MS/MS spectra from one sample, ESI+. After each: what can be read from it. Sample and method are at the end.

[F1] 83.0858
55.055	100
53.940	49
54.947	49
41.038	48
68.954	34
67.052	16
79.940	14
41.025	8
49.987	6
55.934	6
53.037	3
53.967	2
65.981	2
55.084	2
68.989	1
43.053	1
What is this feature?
Ion formula probably C6H11+. This spectrum alone may not be enough to confirm it.

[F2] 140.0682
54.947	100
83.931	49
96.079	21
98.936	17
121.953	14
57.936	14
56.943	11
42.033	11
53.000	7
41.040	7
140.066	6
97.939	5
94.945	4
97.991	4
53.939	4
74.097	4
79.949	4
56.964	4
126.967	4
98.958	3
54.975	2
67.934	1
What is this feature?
Reads as inorganic or metal-containing ion. Estimated probability 0.80.

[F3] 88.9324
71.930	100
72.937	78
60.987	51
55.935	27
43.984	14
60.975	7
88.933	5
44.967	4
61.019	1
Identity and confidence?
Reads as inorganic or metal-containing ion. Estimated probability 0.80.

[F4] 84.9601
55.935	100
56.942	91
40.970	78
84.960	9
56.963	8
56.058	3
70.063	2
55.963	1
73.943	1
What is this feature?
Reads as inorganic or metal-containing ion. Estimated probability 0.80.

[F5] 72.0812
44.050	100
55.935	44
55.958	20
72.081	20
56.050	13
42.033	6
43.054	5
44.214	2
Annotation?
Ion formula probably C4H10N+. Estimated probability 0.59.
Peak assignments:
- 42.033 C2H4N+
- 43.054 C3H7+
- 44.050 C2H6N+
- 56.050 C3H6N+
- 72.081 C4H10N+ (precursor)

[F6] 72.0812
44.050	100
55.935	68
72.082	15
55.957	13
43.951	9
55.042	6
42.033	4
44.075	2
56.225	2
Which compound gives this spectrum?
Ion formula probably C4H10N+. Estimated probability 0.59.
Peak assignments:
- 42.033 C2H4N+
- 44.050 C2H6N+

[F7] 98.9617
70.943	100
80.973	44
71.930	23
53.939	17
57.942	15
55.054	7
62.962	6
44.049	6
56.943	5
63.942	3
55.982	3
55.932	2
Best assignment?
Reads as inorganic or metal-containing ion. Estimated probability 0.80.

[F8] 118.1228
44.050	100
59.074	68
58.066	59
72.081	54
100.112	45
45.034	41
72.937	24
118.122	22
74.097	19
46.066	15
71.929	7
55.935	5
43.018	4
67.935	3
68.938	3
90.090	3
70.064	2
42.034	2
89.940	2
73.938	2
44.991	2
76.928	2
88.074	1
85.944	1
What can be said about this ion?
[M+H]+ of C6H15NO, probably N,N-Diethylethanolamine, CCN(CC)CCO. Estimated probability 0.79.
Peak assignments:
- 44.050 C2H6N+
- 45.034 C2H5O+
- 46.066 C2H8N+
- 58.066 C3H8N+
- 72.081 C4H10N+
- 74.097 C4H12N+
- 100.112 C6H14N+
- 118.122 C6H16NO+ (precursor)
Candidates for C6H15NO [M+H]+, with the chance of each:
- N,N-Diethylethanolamine, CCN(CC)CCO 79%
- something else 21%

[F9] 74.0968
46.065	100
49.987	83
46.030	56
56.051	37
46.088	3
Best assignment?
Ion formula probably C4H12N+. May be an in-source fragment.

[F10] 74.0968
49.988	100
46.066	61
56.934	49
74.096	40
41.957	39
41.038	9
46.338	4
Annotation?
The ion is C4H12N+. May be an in-source fragment. Some main peaks are unassigned, so the spectrum may be mixed.

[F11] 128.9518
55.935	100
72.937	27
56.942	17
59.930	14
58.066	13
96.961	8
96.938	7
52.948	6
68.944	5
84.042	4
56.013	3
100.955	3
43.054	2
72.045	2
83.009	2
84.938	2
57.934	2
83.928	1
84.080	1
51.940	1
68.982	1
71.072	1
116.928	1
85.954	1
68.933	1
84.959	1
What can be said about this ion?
Reads as inorganic or metal-containing ion. Estimated probability 0.80.

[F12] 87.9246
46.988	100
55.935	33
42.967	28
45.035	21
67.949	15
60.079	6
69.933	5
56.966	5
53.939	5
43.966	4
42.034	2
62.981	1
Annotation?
Reads as inorganic or metal-containing ion. Estimated probability 0.80.

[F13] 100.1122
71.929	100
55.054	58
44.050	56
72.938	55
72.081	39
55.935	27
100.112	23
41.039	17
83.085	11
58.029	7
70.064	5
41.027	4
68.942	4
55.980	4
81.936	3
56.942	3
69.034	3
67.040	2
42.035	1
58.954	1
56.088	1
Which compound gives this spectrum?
Ion C6H14N+, likely [M+H]+ of C6H13N; structure open.

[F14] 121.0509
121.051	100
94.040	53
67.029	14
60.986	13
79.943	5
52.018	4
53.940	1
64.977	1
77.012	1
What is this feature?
[M+H]+ of C5H4N4, probably Purine, c1ncc2nc[nH]c2n1. Estimated probability 0.80.
Peak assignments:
- 52.018 C3H2N+
- 67.029 C3H3N2+
- 94.040 C4H4N3+
- 121.051 C5H5N4+ (precursor)
Candidates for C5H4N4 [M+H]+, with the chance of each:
- Purine, c1ncc2nc[nH]c2n1 80%
- 4-aminopyrimidine-5-carbonitrile, N#Cc1cncnc1N 4%
- 1H-pyrrolo[2,3-d]imidazol-5-imine, N=C1C=c2[nH]cnc2=N1 3%
- something else 13%

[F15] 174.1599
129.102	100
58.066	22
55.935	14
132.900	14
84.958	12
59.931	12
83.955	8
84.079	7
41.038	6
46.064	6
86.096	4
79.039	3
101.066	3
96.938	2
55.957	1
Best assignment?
Ion formula probably C8H20N3O+. This spectrum alone may not be enough to confirm it. Estimated probability 0.84.
Peak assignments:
- 41.038 C3H5+
- 58.066 C3H8N+
- 129.102 C6H13N2O+
Candidates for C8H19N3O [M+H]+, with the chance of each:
- 1-[3-(dimethylamino)propyl]-3-ethylurea, CCNC(=O)NCCCN(C)C 14%
- something else 86%

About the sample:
Organism: Homo sapiens
Acquired on: 6545 Q-TOF LC/MS
Study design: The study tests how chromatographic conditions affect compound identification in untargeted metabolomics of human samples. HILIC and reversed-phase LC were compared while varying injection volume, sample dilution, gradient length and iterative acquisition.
This injection: dose: 05 uL injection
Title: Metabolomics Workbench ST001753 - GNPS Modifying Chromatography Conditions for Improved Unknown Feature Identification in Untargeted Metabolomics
Tags: GNPS
